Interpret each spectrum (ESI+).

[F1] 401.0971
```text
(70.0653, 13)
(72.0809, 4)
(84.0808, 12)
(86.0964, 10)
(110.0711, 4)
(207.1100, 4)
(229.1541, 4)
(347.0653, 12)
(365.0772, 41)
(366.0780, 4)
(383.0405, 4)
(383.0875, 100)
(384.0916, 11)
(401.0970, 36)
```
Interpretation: Neutral losses: H2O to 383.0875, 2 H2O to 365.0772, 3 H2O to 347.0653. Formula candidates: C19H17N2O8+ (68% of fragment height). The first would be C19H16N2O8 as [M+H]+. Assuming C19H17N2O8+: fragments: 383.0875 C19H15N2O7+, 365.0772 C19H13N2O6+, 347.0653 C19H11N2O5+, 84.0808 C5H10N+, 70.0653 C4H8N+. RT = 1.5 min

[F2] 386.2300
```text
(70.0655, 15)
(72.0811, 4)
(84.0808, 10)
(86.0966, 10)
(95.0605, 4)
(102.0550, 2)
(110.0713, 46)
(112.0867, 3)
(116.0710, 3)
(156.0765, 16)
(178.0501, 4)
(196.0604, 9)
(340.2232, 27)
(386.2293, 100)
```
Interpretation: Ion formula probably C18H32N3O6+. Likely class: Carboxylic acids and derivatives. RT = 1.6 min.
Annotated peaks: 70.0655 = C4H8N+; 72.0811 = C4H10N+; 84.0808 = C5H10N+; 86.0966 = C5H12N+; 95.0605 = C5H7N2+; 102.0550 = C4H8NO2+; 110.0713 = C5H8N3+; 112.0867 = C5H10N3+; 116.0710 = C5H10NO2+; 156.0765 = C6H10N3O2+; 178.0501 = C9H8NO3+; 196.0604 = C9H10NO4+; 340.2232 = C17H30N3O4+ (loss of CH2O2); 386.2293 = C18H32N3O6+ precursor

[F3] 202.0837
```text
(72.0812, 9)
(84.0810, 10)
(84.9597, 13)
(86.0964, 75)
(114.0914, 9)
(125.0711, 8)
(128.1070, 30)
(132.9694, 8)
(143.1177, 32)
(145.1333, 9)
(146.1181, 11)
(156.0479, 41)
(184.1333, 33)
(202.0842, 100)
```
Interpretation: Ion formula probably C10H13NNaO2+. This ion alone may not settle the call. RT = 1.6 min

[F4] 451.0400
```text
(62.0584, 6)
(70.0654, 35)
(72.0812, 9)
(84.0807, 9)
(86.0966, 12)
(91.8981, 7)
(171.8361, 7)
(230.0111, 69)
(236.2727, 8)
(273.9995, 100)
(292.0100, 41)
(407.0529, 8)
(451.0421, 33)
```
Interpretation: Low-mass fragments fit 86.0966 C5H12N+, 84.0807 C5H10N+, 72.0812 C4H10N+, 70.0654 C4H8N+. Possible markers: 70.0654 (proline immonium). RT = 1.7 min

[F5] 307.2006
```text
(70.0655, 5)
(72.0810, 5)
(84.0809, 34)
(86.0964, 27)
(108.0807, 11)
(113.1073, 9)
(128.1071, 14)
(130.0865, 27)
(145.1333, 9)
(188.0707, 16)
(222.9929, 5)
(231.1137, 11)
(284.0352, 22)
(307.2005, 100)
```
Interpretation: Ion formula probably C17H27N2O3+. This spectrum alone may not be enough to confirm it. RT = 1.7 min.
Annotated peaks: 70.0655 = C4H8N+; 72.0810 = C4H10N+; 84.0809 = C5H10N+; 86.0964 = C5H12N+; 108.0807 = C7H10N+; 113.1073 = C6H13N2+; 128.1071 = C7H14NO+; 130.0865 = C6H12NO2+; 145.1333 = C7H17N2O+; 307.2005 = C17H27N2O3+ precursor

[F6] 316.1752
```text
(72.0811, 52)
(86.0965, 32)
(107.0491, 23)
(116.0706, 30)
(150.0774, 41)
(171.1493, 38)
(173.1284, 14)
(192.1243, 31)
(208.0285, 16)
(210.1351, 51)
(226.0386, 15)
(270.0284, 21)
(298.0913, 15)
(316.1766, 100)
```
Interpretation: Ion formula C15H26NO6+; adduct and structure open. This scan alone may not settle the call. RT = 1.7 min

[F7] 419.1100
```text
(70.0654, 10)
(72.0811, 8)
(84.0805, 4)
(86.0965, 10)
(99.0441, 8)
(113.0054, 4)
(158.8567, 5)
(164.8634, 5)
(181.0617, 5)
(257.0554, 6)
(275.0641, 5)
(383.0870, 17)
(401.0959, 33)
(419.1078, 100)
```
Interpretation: Low-mass fragments fit 99.0441 C5H7O2+, 86.0965 C5H12N+, 84.0805 C5H10N+, 72.0811 C4H10N+, 70.0654 C4H8N+. Possible markers: 86.0965 (leucine or isoleucine immonium), 70.0654 (proline immonium). RT = 1.7 min

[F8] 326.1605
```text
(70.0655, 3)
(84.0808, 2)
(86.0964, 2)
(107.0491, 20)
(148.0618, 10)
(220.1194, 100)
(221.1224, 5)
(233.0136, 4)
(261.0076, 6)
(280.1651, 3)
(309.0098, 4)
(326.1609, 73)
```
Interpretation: Ion formula probably C17H20N5O2+. RT = 1.7 min.
Candidates for C17H19N5O2 [M+H]+, with the chance of each: 4-[[[9-(oxan-2-yl)purin-6-yl]amino]methyl]phenol, Oc1ccc(CNc2ncnc3c2ncn3C2CCCCO2)cc1 0.43; 2-[[[9-(oxan-2-yl)purin-6-yl]amino]methyl]phenol, Oc1ccccc1CNc1ncnc2c1ncn2C1CCCCO1 0.03; something else 0.54
Annotated peaks: 107.0491 = C7H7O+; 148.0618 = C6H6N5+; 220.1194 = C10H14N5O+; 326.1609 = C17H20N5O2+ precursor

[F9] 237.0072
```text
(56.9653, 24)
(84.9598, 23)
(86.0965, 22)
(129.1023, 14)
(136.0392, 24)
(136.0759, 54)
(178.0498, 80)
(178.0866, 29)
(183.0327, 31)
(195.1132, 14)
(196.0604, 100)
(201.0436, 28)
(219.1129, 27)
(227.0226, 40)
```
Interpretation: No confident match or formula. RT = 1.7 min

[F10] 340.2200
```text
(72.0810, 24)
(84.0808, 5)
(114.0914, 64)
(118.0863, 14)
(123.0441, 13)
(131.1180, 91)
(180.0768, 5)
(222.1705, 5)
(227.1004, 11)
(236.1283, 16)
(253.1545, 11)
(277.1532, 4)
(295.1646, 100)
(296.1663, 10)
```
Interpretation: Low-mass fragments fit 131.1180 C6H15N2O+, 123.0441 C7H7O2+, 118.0863 C5H12NO2+, 114.0914 C6H12NO+, 72.0810 C4H10N+. RT = 1.7 min

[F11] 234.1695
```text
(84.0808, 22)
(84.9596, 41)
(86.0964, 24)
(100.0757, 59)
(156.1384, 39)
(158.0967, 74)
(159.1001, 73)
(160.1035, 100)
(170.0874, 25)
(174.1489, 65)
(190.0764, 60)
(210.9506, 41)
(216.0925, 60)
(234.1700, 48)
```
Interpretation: Ion formula probably C11H24NO4+. Much of the strong signal is not assigned to this ion. RT = 1.7 min

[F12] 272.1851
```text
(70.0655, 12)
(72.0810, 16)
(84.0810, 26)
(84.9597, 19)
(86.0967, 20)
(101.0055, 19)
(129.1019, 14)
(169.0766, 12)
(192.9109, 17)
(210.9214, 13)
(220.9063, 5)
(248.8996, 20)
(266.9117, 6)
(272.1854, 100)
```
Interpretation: Ion formula probably C14H26NO4+. RT = 1.8 min

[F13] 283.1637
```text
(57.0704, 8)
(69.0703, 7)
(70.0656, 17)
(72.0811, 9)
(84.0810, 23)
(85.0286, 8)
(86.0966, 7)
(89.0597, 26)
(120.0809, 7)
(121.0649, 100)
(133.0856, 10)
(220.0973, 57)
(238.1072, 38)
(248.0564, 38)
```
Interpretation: Neutral losses: C2H7N to 238.1072. Low-mass fragments fit 121.0649 C8H9O+, 120.0809 C8H10N+, 89.0597 C4H9O2+, 86.0966 C5H12N+, 85.0286 C4H5O2+, 84.0810 C5H10N+, 72.0811 C4H10N+, 70.0656 C4H8N+, 69.0703 C5H9+, 57.0704 C4H9+. Possible markers: 89.0597 (polyethylene glycol unit), 84.0810 (lysine or pipecolate immonium), 70.0656 (proline immonium). RT = 1.8 min

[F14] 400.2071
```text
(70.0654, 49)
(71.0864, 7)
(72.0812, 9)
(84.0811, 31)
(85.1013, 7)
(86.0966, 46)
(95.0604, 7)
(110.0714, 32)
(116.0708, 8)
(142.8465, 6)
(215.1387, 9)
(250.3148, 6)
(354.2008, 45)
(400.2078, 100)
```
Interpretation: Neutral losses: CH2O2 to 354.2008. Formula candidates: C18H30N3O7+ (80% of fragment height). The first would be C18H29N3O7 as [M+H]+. Assuming C18H30N3O7+: main product ions: 354.2008 C17H28N3O5+, 215.1387 C10H19N2O3+, 116.0708 C5H10NO2+, 110.0714 C5H8N3+, 95.0604 C5H7N2+, 86.0966 C5H12N+, 85.1013 C6H13+, 84.0811 C5H10N+, 72.0812 C4H10N+, 71.0864 C5H11+, 70.0654 C4H8N+. RT = 1.8 min

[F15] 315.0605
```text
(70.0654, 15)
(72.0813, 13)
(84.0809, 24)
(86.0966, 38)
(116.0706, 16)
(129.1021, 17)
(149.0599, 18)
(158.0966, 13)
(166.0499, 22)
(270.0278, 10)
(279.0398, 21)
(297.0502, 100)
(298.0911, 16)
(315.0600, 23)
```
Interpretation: Ion formula C15H11N2O6+; adduct and structure open. This scan alone may not settle the call. RT = 1.8 min

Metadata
Organism or sample type: Homo sapiens
Acquired on: Q Exactive
Preparation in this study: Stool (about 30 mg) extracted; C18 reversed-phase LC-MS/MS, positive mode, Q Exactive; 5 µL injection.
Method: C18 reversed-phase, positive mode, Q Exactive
Material: feces
Clinical group: inflammatory bowel disease
Title: SEED - Hyperbaric
Repository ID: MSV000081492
